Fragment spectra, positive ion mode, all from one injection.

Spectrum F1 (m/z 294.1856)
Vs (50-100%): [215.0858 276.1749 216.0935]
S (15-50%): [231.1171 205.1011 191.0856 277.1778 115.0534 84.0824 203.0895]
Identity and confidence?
Likely formula C20H23NO ([M+H]+, ion C20H24NO+). Elutes at 4.3 min.
Annotated peaks: 191.0856 = C15H11+ (loss of C5H13NO); 205.1011 = C16H13+ (loss of C4H11NO); 216.0935 = C17H12+•; 231.1171 = C18H15+ (loss of C2H9NO); 276.1749 = C20H22N+ (loss of H2O)
Ranked candidates for C20H23NO [M+H]+: E-10-Hydroxyamitriptyline, CN(C)CCC=C1c2ccccc2CC(O)c2ccccc21 0.47; CN(C)CCCC1(O)C=c2ccccc2=Cc2ccccc21 0.09; CN(C)CCCC1(O)c2ccccc2C=Cc2ccccc21 0.05; not listed 0.39

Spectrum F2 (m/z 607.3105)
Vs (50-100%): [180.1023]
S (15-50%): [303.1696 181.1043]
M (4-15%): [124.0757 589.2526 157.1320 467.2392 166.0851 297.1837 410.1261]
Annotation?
Likely formula C33H42N4O7 ([M+H]+, ion C33H43N4O7+). A better scan would help confirm this. Elutes at 4.4 min.
Annotated peaks: 124.0757 = C7H10NO+; 180.1023 = C10H14NO2+; 410.1261 = C22H20NO7+ (loss of C11H23N3)

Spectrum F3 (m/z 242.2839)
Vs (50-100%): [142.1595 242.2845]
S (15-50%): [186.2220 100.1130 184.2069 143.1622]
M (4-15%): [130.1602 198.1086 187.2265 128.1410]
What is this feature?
The ion is C16H36N+. A better scan would help confirm this. Elutes at 4.8 min.
Annotated peaks: 100.1130 = C6H14N+ (loss of C10H22); 130.1602 = C8H20N+ (loss of C8H16); 142.1595 = C9H20N+ (loss of C7H16); 184.2069 = C12H26N+ (loss of C4H10); 186.2220 = C12H28N+ (loss of C4H8); 242.2845 = C16H36N+ precursor

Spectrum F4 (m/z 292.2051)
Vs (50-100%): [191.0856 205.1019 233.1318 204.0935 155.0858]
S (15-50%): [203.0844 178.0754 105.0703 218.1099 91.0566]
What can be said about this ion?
Tentative composition C21H26N+. A better scan would help confirm this. Elutes at 4.8 min.
Annotated peaks: 105.0703 = C8H9+ (loss of C13H17N); 155.0858 = C12H11+ (loss of C9H15N); 191.0856 = C15H11+ (loss of C6H15N); 204.0935 = C16H12+•; 205.1019 = C16H13+ (loss of C5H13N); 218.1099 = C17H14+•
Ranked candidates: CCN(C)CCC=C1c2ccccc2CCc2ccccc21 as [M+H]+ 0.28; CC(C)NCCC=C1c2ccccc2CCc2ccccc21 as [M+H]+ 0.11; C[N+](C)(C)CCC=C1c2ccccc2CCc2ccccc21 as [M]+ 0.04; not listed 0.57

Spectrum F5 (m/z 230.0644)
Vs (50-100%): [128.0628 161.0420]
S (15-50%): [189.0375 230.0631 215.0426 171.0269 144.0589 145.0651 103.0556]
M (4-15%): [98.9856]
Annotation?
The ion is C13H12NOS+. A better scan would help confirm this. Elutes at 5.2 min.
Annotated peaks: 103.0556 = C8H7+ (loss of C5H5NOS); 128.0628 = C10H8+•; 145.0651 = C10H9O+ (loss of C3H3NS); 161.0420 = C10H9S+ (loss of C3H3NO); 171.0269 = C11H7S+ (loss of C2H5NO); 189.0375 = C11H9OS+ (loss of C2H3N); 230.0631 = C13H12NOS+ precursor

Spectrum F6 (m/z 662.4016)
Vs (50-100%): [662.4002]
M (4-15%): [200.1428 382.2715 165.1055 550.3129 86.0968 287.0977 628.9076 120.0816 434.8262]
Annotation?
Tentative composition C33H57N3NaO9+. A better scan would help confirm this. Elutes at 7.4 min.

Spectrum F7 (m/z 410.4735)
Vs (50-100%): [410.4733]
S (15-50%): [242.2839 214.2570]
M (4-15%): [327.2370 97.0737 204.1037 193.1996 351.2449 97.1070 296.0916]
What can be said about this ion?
Tentative composition C28H60N+. A better scan would help confirm this. Elutes at 8.7 min.

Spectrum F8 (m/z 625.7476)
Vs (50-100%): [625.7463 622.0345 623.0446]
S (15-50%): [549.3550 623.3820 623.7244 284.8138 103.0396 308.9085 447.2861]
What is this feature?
Low-mass fragments fit 103.0396 C4H7O3+. No formula scored well. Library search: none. Elutes at 8.8 min.

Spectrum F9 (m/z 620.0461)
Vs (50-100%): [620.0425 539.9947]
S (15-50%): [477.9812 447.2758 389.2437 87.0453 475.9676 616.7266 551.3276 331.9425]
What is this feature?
No formula scored well. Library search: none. Elutes at 8.9 min.

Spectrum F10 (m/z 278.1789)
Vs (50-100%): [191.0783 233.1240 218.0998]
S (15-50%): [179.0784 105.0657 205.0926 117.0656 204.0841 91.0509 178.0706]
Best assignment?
No formula scored well. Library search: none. Elutes at 9.3 min.

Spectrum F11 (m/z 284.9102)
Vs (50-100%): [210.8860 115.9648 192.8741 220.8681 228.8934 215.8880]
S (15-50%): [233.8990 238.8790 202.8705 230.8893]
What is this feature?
Reads as inorganic or metal-containing ion. Elutes at 12.3 min.

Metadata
Sample origin: Mus musculus
Mass spectrometer: maXis
Study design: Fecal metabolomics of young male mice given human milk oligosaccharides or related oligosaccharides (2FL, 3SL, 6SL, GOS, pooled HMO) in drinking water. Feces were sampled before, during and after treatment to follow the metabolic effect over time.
This injection: method: C18 reverse phase, positive ESI LC-MS/MS; treatment: pHMO in drinking water; time: d0 pre treatment; treatment stage: Pre-treatment; material: feces
